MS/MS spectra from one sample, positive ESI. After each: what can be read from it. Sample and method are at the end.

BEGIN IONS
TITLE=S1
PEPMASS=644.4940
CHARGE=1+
87.0441 8 C4H7O2+
89.0597 100 C4H9O2+
90.0630 4
90.9766 2
131.0704 3
133.0861 58 C6H13O3+
134.0895 4
177.1122 13 C8H17O4+
221.1379 3
226.9516 2
459.2790 4 C20H43O11+
END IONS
Ion C32H70NO11+, likely [M+NH4]+ of C32H66O11; structure open. Class: Organooxygen compounds. RT = 5.9 min.
Ranked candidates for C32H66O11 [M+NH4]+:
CCCCCCCCCCCCOCCOCCOCCOCCOCCOCCOCCOCCOCCOCCO: 0.37
CC(C)CC(C)CC(CC(C)C)OCCOCCOCCOCCOCCOCCOCCOCCOCCOCCO: 0.06
CCCCCCCCCCC(C)OCCOCCOCCOCCOCCOCCOCCOCCOCCOCCO (in silico): 0.04
not listed: 0.53

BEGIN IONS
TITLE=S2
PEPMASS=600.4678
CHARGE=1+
87.0440 6 C4H7O2+
89.0597 100 C4H9O2+
90.0630 4
131.0704 2
133.0861 66 C6H13O3+
134.0894 4
177.1121 16 C8H17O4+
178.1156 2
415.2528 10 C18H39O10+
416.2572 3
END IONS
Likely Polidocanol, CCCCCCCCCCCCOCCOCCOCCOCCOCCOCCOCCOCCOCCO or a close isomer (C30H62O10, [M+NH4]+). Class: Organooxygen compounds. RT = 5.9 min.
Ranked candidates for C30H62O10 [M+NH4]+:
Polidocanol, CCCCCCCCCCCCOCCOCCOCCOCCOCCOCCOCCOCCOCCO: 0.85
not listed: 0.15

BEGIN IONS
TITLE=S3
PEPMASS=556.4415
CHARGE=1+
87.0441 4
89.0597 100 C4H9O2+
90.0630 5
133.0861 63 C6H13O3+
134.0894 4
177.1122 16 C8H17O4+
221.1384 2
283.1747 2
371.2274 19 C16H35O9+
372.2308 3
END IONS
Likely Octaethylene glycol monododecyl ether, CCCCCCCCCCCCOCCOCCOCCOCCOCCOCCOCCOCCO or a close isomer (C28H58O9, [M+NH4]+). Class: Organooxygen compounds. RT = 5.9 min.
Ranked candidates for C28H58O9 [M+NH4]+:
Octaethylene glycol monododecyl ether, CCCCCCCCCCCCOCCOCCOCCOCCOCCOCCOCCOCCO: 0.74
not listed: 0.26

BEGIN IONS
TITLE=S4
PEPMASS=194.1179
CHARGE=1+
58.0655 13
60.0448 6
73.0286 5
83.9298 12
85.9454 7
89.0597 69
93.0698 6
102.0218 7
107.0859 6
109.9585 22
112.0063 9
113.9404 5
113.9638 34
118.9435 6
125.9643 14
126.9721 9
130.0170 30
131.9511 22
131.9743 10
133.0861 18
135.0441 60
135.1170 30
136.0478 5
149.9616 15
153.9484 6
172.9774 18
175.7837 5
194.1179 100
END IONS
Ion formula probably C11H16NO2+. The call may need more than this one scan. RT = 5.9 min

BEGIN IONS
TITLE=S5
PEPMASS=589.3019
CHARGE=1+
65.0169 3
95.0855 3
96.1280 3
124.0758 8 C7H10NO+
151.0755 12 C9H11O2+
164.9637 3
175.0753 4
178.1010 3
180.1020 62 C10H14NO2+
181.1054 6
299.1387 100 C17H19N2O3+
300.1418 20
303.1697 27 C17H23N2O3+
304.1742 6
369.0286 4
435.9768 3
455.9619 4
END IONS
Tentatively C=CC1=C(C)C(Cc2[nH]c(Cc3[nH]c(C=C4NC(=O)C(C)=C4CC)c(C)c3CCC(=O)O)c(CCC(=O)O)c2C)NC1=O or a related isomer (C33H40N4O6, [M+H]+). Class: Tetrapyrroles and derivatives. RT = 5.9 min

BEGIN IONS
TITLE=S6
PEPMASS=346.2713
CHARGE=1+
62.0604 1 C2H8NO+
119.0856 1 C9H11+
346.2713 100 C20H37NNaO2+ precursor
END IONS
A weak lead: NAE 18:2, C20H37NO2, [M+Na]+. This ion alone may not settle the call. RT = 5.9 min

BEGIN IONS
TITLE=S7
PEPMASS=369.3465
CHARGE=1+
57.0703 8 C4H9+
62.0604 100 C2H8NO+
67.0545 6 C5H7+
69.0701 4 C5H9+
71.0858 6 C5H11+
81.0699 12 C6H9+
83.0856 4 C6H11+
85.1013 4 C6H13+
89.0595 6
91.8908 5
95.0855 11 C7H11+
107.0853 4
109.1014 6 C8H13+
119.0855 8 C9H11+
121.0649 14 C8H9O+
123.1168 4 C9H15+
165.0911 9 C10H13O2+
227.1276 11
245.2253 3
249.1348 3
263.2365 3
306.2782 4
307.2628 5
324.2894 43 C20H38NO2+ loss of C2H7N
325.2930 10
329.2636 6
350.2882 3
351.2889 4
END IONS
Ion formula probably C22H45N2O2+. RT = 5.9 min

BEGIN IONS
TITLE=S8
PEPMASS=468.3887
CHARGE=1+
89.0597 100
90.0630 4
133.0861 59
134.0893 3
177.1122 15
195.1230 3
239.1487 3
283.1748 45 C12H27O7+
284.1783 6
END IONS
Ion C24H54NO7+, likely [M+NH4]+ of C24H50O7; structure open. Class: Organooxygen compounds. RT = 5.9 min.
Ranked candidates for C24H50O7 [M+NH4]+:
Hexaethylene glycol monododecyl ether, CCCCCCCCCCCCOCCOCCOCCOCCOCCOCCO: 0.38
CCCCCCCCCCC(C)OCCOCCOCCOCCOCCOCCO (in silico): 0.05
not listed: 0.57

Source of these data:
Organism or sample type: Homo sapiens
Instrument: Q Exactive
Study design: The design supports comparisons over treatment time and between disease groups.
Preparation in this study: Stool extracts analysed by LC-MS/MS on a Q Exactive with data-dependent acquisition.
Time: week 0
Clinical group: inflammatory bowel disease
Material: feces
Project: Untargeted Metabolomics Samples UCSD
Keywords: untargeted metabolomics, LCMS
